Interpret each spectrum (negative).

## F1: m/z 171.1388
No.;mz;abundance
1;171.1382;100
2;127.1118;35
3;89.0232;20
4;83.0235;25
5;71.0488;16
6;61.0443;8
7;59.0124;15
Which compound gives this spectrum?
Ion formula probably C10H19O2-. A better scan would help confirm this. The spectrum may be mixed. tR 7.2 min. CE 24.

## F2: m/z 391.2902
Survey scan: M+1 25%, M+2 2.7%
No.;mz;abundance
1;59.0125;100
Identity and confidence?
Candidate ion formulas, none certain: C21H43O4S- (score 0.23, explains 63%). tR 7.3 min. CE 24.

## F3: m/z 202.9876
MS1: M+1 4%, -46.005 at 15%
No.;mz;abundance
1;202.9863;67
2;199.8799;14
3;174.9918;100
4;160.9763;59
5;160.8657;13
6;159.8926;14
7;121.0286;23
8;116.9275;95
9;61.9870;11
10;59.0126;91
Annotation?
Mass differences fit CO to 174.9918, C2H2O to 160.9763. tR 7.3 min. CE 24.

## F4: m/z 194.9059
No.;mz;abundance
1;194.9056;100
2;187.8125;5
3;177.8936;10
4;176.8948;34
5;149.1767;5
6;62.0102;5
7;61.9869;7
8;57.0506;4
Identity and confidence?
Likely inorganic or metal-containing ion. (p = 0.80). tR 7.3 min. CE 24.

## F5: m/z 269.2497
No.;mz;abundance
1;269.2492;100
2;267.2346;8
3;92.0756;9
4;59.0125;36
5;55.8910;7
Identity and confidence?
Ion formula probably C17H33O2-. (p = 0.53) The spectrum may be mixed. tR 7.3 min. CE 24.

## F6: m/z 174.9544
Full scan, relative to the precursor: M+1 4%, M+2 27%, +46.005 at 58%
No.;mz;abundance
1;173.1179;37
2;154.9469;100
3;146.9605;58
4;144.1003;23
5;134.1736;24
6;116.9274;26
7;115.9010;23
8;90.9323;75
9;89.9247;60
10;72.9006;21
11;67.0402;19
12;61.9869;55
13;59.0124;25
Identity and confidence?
Likely inorganic or metal-containing ion. (p = 0.80). tR 7.3 min. CE 24.

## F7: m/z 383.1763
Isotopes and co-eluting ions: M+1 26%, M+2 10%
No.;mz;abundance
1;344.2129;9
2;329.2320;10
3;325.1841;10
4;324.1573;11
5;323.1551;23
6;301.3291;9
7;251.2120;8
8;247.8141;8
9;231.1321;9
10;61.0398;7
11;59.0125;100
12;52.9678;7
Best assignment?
Mass differences fit C2H4O2 to 323.1551. tR 7.3 min. CE 24.

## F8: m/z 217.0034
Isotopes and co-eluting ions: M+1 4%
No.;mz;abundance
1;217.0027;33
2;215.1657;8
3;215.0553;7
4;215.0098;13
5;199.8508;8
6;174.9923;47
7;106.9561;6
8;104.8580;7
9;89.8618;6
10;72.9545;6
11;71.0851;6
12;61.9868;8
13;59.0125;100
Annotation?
Candidate ion formulas, none certain: C4H11O6P2- (score 0.39, explains 38%). Mass differences fit C2H2O to 174.9923. tR 7.4 min. CE 24.

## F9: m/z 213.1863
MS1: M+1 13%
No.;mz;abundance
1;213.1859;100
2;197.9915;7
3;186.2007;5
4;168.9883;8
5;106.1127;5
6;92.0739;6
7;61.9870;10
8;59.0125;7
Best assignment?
Ion formula probably C13H25O2-. tR 7.4 min. CE 24.

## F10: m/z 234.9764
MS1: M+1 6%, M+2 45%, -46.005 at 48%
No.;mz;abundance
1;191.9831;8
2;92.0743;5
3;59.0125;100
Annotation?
Candidate ion formulas, none certain: C6H4ClN2O6- (score 0.41, explains 58%). tR 7.4 min. CE 24.

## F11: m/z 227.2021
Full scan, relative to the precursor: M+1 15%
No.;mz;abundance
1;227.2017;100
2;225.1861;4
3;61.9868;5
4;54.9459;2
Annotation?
Ion formula probably C14H27O2-. tR 7.4 min. CE 24.

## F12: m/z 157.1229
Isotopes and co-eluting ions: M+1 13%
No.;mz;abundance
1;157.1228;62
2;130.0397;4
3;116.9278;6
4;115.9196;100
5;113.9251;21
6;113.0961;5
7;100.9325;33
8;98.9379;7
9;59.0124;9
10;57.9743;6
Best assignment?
Ion formula probably C9H17O2-. Much of the strong signal is not assigned to this ion. tR 7.4 min. CE 24.

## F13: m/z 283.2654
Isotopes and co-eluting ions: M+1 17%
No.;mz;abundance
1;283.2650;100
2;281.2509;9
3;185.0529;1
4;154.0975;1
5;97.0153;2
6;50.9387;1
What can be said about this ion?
The ion is C18H35O2-. A better scan would help confirm this. tR 7.4 min. CE 24.

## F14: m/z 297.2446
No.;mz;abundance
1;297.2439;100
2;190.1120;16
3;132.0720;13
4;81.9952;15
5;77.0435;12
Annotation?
Ion formula probably C18H33O3-. A better scan would help confirm this. The spectrum may be mixed. tR 7.4 min. CE 24.

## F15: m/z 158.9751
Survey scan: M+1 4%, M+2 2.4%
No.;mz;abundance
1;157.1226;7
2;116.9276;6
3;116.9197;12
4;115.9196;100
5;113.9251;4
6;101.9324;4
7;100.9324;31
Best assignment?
Likely inorganic or metal-containing ion. (p = 0.80). tR 7.4 min. CE 24.

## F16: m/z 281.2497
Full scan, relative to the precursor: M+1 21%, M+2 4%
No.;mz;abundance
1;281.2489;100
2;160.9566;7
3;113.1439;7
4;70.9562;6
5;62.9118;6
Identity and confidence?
Ion formula probably C18H33O2-. A better scan would help confirm this. tR 7.4 min. CE 24.

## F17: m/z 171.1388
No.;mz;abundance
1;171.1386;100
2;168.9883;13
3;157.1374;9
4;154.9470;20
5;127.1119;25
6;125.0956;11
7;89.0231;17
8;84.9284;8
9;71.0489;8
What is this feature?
Fragments: 127.1119 C8H15O-, 71.0489 C4H7O-. Ion formula probably C10H19O2-. The spectrum may be mixed. tR 7.4 min. CE 24.

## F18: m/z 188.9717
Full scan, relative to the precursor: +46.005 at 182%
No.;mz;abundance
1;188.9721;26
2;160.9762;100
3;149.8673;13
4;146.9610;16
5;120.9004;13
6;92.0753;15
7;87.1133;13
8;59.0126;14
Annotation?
Mass differences fit CO to 160.9762, C2H2O to 146.9610. tR 7.4 min. CE 24.

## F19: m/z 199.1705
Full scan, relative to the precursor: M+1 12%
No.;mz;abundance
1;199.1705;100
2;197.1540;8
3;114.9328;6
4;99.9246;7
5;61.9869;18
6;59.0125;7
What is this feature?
Ion formula probably C12H23O2-. tR 7.4 min. CE 24.

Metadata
Source: Homo sapiens
Acquired on: Thermo Q Exactive Orbitrap
Study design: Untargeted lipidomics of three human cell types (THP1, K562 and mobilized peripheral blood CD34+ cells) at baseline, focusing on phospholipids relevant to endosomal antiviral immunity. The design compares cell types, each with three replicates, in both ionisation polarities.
Strain: mobilized peripheral blood CD34+ cells
Material: cultured cells
Sample metadata: chromatography: Reversed phase; ACQUITY UPLC HSS T3 (150 x 2.1mm,1.8um); group: mPB-CD34+
Dataset: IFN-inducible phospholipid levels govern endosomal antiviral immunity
